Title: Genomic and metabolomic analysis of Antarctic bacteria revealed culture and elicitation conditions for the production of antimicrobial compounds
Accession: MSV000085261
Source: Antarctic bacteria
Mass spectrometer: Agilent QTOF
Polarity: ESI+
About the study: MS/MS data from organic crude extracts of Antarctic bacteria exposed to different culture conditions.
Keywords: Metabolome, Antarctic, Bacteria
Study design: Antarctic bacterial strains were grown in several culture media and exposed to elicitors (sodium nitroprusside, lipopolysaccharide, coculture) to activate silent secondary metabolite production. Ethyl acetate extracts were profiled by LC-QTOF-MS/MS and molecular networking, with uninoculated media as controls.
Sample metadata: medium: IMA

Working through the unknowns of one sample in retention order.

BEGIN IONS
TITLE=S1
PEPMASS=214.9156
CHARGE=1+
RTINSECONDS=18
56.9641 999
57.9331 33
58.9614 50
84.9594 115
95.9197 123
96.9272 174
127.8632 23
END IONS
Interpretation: Reads as inorganic or metal-containing ion.

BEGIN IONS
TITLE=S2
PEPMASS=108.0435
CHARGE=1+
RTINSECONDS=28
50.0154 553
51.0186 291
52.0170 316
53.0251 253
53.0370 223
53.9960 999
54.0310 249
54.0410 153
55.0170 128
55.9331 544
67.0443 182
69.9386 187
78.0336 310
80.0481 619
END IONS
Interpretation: C6H6NO+; most likely C6H5NO as [M+H]+. No structure assigned. A better scan would help confirm this.
Fragment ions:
  52.0170: C3H2N+ (loss of C3H4O)
  53.0370: C4H5+ (loss of C2HNO)
  53.9960: C2NO+ (loss of C4H6)
  55.0170: C3H3O+ (loss of C3H3N)
  78.0336: C5H4N+ (loss of CH2O)
  80.0481: C5H6N+ (loss of CO)

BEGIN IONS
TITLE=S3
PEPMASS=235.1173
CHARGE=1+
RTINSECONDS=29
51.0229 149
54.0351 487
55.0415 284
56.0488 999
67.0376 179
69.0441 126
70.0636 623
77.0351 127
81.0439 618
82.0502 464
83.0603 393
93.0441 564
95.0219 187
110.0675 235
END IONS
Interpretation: Tentatively Cyclo(his-pro), O=C1C(Cc2cnc[nH]2)N=C(O)C2CCCN12 or a related isomer (C11H14N4O2, [M+H]+).
Ranked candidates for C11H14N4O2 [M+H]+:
  Cyclo(his-pro), O=C1C(Cc2cnc[nH]2)N=C(O)C2CCCN12, p=0.34
  none of these, p=0.66
Fragment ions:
  51.0229: C4H3+
  54.0351: C3H4N+
  56.0488: C3H6N+
  69.0441: C3H5N2+
  70.0636: C4H8N+
  81.0439: C4H5N2+
  83.0603: C4H7N2+
  93.0441: C5H5N2+

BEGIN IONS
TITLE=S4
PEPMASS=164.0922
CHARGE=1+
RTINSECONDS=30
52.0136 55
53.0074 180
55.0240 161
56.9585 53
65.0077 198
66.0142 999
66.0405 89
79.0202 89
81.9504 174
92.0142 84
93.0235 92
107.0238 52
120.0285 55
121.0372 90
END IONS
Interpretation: Best ion formula, uncertain: C7H10N5+. A better scan would help confirm this. Much of the strong signal is not assigned to this ion.

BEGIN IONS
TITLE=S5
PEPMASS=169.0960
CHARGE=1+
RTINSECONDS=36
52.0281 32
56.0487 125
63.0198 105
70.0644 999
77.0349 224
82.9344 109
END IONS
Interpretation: C8H13N2O2+; most likely C8H12N2O2 as [M+H]+. No structure assigned.
Ranked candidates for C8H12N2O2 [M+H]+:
  Cyclo(-Ala-Pro), CC1N=C(O)C2CCCN2C1=O, p=0.24
  none of these, p=0.76
Fragment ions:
  56.0487: C3H6N+
  70.0644: C4H8N+ (loss of C4H5NO2)

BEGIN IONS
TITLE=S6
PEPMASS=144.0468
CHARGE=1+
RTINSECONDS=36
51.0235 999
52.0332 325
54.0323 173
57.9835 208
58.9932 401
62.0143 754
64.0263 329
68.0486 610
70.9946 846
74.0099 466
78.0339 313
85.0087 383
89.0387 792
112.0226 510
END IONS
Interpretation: C6H10NOS+; most likely C6H9NOS as [M+H]+. No structure assigned.
Ranked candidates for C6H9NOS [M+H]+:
  Raphanusamide, COC=C1CCNC1=S, p=0.13
  none of these, p=0.87
Fragment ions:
  51.0235: C4H3+ (loss of C2H7NOS)
  54.0323: C3H4N+ (loss of C3H6OS)
  58.9932: C2H3S+ (loss of C4H7NO)
  68.0486: C4H6N+ (loss of C2H4OS)
  70.9946: C3H3S+ (loss of C3H7NO)
  78.0339: C5H4N+ (loss of CH6OS)
  85.0087: C4H5S+ (loss of C2H5NO)
  112.0226: C5H6NS+ (loss of CH4O)

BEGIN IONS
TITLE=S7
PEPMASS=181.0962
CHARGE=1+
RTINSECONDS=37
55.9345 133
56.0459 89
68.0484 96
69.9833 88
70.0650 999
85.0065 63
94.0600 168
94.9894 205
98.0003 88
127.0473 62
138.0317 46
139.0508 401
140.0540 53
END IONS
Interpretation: Best ion formula, uncertain: C9H13N2O2+.
Fragment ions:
  68.0484: C4H6N+
  70.0650: C4H8N+
  139.0508: C6H7N2O2+ (loss of C3H6)

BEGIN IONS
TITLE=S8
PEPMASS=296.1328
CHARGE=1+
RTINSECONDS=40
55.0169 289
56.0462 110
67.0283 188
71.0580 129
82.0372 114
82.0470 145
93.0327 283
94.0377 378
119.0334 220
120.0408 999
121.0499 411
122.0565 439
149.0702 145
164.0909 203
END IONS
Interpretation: Likely N6,N6-Dimethyladenosine, CN(C)c1ncnc2c1ncn2C1OC(CO)C(O)C1O (C12H17N5O4, [M+H]+).
Ranked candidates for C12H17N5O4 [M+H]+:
  N6,N6-Dimethyladenosine, CN(C)c1ncnc2c1ncn2C1OC(CO)C(O)C1O, p=0.75
  none of these, p=0.25
Fragment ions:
  55.0169: C3H3O+
  67.0283: C3H3N2+
  93.0327: C6H5O+
  149.0702: C8H9N2O+

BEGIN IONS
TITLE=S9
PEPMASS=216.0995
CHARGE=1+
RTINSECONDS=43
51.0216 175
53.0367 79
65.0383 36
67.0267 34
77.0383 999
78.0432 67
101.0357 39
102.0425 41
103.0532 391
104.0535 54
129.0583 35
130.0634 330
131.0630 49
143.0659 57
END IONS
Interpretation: C13H14NO2+; most likely C13H13NO2 as [M+H]+. No structure assigned.
Ranked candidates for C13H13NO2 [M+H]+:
  prop-2-enyl 2-(1H-indol-3-yl)acetate, C=CCOC(=O)Cc1c[nH]c2ccccc12, p=0.10
  none of these, p=0.90
Fragment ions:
  51.0216: C4H3+
  77.0383: C6H5+
  103.0532: C8H7+
  130.0634: C9H8N+ (loss of C4H6O2)

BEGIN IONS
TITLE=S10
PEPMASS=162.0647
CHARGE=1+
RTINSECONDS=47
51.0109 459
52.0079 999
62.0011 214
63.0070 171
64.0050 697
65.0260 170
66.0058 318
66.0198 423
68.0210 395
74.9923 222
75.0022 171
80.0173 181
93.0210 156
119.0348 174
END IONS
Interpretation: Best ion formula, uncertain: C8H8N3O+. A better scan would help confirm this. Much of the strong signal is not assigned to this ion.

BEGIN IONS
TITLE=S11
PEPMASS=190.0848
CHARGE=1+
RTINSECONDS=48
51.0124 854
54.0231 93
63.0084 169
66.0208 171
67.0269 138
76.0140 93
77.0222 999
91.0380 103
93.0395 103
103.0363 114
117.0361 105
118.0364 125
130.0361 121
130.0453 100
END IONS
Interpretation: Composition C11H12NO2+; not identified further. A better scan would help confirm this. Much of the strong signal is not assigned to this ion.

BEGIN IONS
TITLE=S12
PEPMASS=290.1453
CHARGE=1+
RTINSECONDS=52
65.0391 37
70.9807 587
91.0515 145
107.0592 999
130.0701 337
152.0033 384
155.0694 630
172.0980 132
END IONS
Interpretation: Best ion formula, uncertain: C13H21N3NaO3+. Another ion of the same compound would help confirm this.
Fragment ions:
  155.0694: C8H11O3+
  172.0980: C8H14NO3+

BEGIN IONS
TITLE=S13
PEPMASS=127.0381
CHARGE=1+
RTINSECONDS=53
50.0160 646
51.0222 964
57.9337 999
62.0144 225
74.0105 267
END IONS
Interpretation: Best ion formula, uncertain: C6H7O3+.
Fragment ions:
  51.0222: C4H3+ (loss of C2H4O3)

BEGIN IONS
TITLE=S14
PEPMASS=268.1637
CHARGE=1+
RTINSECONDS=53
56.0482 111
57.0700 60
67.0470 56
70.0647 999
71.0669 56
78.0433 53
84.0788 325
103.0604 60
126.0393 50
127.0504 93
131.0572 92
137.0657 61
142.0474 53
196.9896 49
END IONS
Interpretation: Fragments with one fitting formula: 70.0647 C4H8N+, 57.0700 C4H9+, 56.0482 C3H6N+. Possible markers: 70.0647 (proline immonium). Formula candidates: C13H22N3O3+ (score 0.13, explains 51%). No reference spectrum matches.

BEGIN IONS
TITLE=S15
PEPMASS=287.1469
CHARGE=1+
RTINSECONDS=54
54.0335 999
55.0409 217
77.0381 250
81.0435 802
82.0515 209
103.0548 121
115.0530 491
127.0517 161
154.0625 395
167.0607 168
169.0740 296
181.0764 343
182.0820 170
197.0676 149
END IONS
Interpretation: Fragments with one fitting formula: 54.0335 C3H4N+. Formula: undetermined. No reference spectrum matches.

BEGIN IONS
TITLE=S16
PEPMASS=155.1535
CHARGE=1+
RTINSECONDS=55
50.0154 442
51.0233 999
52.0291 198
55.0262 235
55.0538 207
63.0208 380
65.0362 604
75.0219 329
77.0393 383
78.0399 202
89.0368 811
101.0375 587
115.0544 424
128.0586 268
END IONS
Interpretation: Composition C9H19N2+; not identified further. A better scan would help confirm this. Much of the strong signal is not assigned to this ion.

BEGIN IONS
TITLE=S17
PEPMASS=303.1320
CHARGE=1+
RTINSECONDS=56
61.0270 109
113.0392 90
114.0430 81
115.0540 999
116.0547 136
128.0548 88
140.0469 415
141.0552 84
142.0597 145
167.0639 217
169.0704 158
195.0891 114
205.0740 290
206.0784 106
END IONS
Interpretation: Fragments with one fitting formula: 115.0540 C9H7+, 61.0270 C2H5O2+. Formula: undetermined. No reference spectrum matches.

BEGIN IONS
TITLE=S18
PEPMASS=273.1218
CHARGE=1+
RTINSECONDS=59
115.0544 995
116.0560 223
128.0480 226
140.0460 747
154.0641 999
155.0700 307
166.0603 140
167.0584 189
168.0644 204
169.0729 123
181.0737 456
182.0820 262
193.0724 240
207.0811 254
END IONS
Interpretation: C15H17N2O3+; most likely C15H16N2O3 as [M+H]+. No structure assigned.
Ranked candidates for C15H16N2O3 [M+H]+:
  OCC(O)C(O)Cc1nccc2c1[nH]c1ccccc12 (in silico), p=0.11
  4-(9H-Pyrido[3,4-b]indol-1-yl)-1,2,4-butanetriol, OCC(O)CC(O)c1nccc2c1[nH]c1ccccc12, p=0.03
  none of these, p=0.86
Fragment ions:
  115.0544: C9H7+
  128.0480: C9H6N+
  154.0641: C11H8N+
  167.0584: C11H7N2+
  168.0644: C8H10NO3+
  181.0737: C12H9N2+ (loss of C3H8O3)
  182.0820: C9H12NO3+ (loss of C6H5N)

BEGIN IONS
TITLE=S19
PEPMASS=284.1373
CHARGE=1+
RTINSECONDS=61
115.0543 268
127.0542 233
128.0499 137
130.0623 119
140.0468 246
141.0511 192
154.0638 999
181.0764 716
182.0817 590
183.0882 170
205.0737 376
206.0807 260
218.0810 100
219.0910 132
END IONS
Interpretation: C16H18N3O2+; most likely C16H17N3O2 as [M+H]+. No structure assigned.
Fragment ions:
  115.0543: C9H7+
  127.0542: C10H7+
  128.0499: C9H6N+
  130.0623: C4H8N3O2+
  154.0638: C11H8N+
  181.0764: C12H9N2+
  205.0737: C14H9N2+ (loss of C2H9NO2)
  219.0910: C15H11N2+ (loss of CH7NO2)

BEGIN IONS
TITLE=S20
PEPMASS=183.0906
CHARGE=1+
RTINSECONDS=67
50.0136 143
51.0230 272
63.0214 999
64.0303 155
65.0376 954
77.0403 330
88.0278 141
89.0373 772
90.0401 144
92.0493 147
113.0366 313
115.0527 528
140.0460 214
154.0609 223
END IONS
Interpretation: [M+H]+ of C12H10N2; best candidate, uncertain: Harman, Cc1nccc2c1[nH]c1ccccc12.
Ranked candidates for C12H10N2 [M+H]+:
  Harman, Cc1nccc2c1[nH]c1ccccc12, p=0.53
  Marinoquinoline A, Cc1nc2ccccc2c2cc[nH]c12, p=0.03
  none of these, p=0.44
Fragment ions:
  51.0230: C4H3+
  63.0214: C5H3+
  65.0376: C5H5+
  89.0373: C7H5+ (loss of C5H6N2)
  92.0493: C6H6N+ (loss of C6H5N)
  113.0366: C9H5+ (loss of C3H6N2)
  115.0527: C9H7+ (loss of C3H4N2)

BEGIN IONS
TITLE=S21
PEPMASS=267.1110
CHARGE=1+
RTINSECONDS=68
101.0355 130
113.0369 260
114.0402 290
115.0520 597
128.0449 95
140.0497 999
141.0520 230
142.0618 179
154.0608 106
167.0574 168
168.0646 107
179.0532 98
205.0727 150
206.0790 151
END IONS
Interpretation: Best ion formula, uncertain: C16H15N2O2+. Another ion of the same compound would help confirm this. Much of the strong signal is not assigned to this ion.

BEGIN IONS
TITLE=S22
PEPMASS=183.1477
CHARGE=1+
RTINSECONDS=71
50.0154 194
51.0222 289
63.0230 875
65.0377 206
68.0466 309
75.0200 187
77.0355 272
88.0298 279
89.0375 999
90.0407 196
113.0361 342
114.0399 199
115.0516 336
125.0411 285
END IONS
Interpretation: C10H19N2O+; most likely C10H18N2O as [M+H]+. No structure assigned. A better scan would help confirm this.
Fragment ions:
  51.0222: C4H3+
  63.0230: C5H3+
  65.0377: C5H5+
  89.0375: C7H5+ (loss of C3H14N2O)

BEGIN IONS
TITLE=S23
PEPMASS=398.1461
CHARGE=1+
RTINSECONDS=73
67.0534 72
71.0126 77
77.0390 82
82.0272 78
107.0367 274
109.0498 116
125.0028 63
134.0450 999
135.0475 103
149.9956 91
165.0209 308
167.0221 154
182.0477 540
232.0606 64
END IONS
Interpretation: C16H24N5O5S+; most likely C16H23N5O5S as [M+H]+. No structure assigned. Class: Purine nucleosides.
Ranked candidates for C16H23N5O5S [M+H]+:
  2-Methylthioribosyl-trans-zeatin, CSc1nc(NCC=C(C)CO)c2ncn(C3OC(CO)C(O)C3O)c2n1, p=0.14
  C=C(C)CC(O)Nc1nc(SC)nc2c1ncn2C1OC(CO)C(O)C1O, p=0.04
  none of these, p=0.82
Fragment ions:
  67.0534: C5H7+
  71.0126: C3H3O2+
  77.0390: C6H5+

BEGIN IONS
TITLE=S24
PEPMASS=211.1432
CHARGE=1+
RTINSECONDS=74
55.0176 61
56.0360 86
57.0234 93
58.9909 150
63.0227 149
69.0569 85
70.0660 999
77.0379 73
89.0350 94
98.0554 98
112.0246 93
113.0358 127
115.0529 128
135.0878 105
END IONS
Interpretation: C11H19N2O2+; most likely C11H18N2O2 as [M+H]+. No structure assigned.
Ranked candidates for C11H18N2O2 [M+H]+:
  Cyclo(proline-leucine), CC(C)CC1NC(=O)C2CCCN2C1=O, p=0.13
  none of these, p=0.87
Fragment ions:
  55.0176: C3H3O+
  63.0227: C5H3+
  70.0660: C4H8N+
  77.0379: C6H5+
  89.0350: C2H5N2O2+
  113.0358: C4H5N2O2+ (loss of C7H14)
  115.0529: C9H7+ (loss of C2H12N2O2)

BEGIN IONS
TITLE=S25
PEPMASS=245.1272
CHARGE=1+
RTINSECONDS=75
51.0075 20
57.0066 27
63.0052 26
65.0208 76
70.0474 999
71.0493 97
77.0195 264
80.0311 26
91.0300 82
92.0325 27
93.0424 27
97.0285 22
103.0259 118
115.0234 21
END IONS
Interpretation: Best ion formula, uncertain: C14H17N2O2+. A better scan would help confirm this. Much of the strong signal is not assigned to this ion.

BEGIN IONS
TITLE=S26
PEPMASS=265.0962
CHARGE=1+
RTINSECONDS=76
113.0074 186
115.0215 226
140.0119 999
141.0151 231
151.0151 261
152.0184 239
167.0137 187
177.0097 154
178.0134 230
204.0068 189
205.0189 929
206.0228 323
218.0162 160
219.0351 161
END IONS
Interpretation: Composition C16H13N2O2+; not identified further. A better scan would help confirm this. Much of the strong signal is not assigned to this ion.

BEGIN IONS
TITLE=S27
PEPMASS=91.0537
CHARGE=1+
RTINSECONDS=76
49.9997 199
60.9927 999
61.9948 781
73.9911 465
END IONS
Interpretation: Best ion formula, uncertain: C7H7+. A better scan would help confirm this. Much of the strong signal is not assigned to this ion.

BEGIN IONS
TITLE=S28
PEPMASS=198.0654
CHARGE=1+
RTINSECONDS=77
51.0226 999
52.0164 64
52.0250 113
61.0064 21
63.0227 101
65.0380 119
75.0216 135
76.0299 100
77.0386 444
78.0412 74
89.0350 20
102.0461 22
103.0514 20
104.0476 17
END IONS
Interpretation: Formula candidates: C11H8N3O+ (score 0.86, explains 78%). Top candidate: [M+H]+ of C11H7N3O. Under C11H8N3O+: fragment formulas: 77.0386 C6H5+, 65.0380 C5H5+, 63.0227 C5H3+, 52.0164 C3H2N+, 51.0226 C4H3+. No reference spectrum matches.

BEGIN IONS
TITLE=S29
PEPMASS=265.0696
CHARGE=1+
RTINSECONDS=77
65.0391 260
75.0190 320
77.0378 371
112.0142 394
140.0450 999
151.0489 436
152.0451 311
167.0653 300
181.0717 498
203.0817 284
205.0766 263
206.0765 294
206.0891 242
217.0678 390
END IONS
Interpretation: Likely lumichrome, Cc1cc2nc3[nH]c(=O)[nH]c(=O)c3nc2cc1C (C12H10N4O2, [M+Na]+). Another ion of the same compound would help confirm this.
Fragment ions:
  65.0391: C5H5+
  77.0378: C6H5+ phenyl
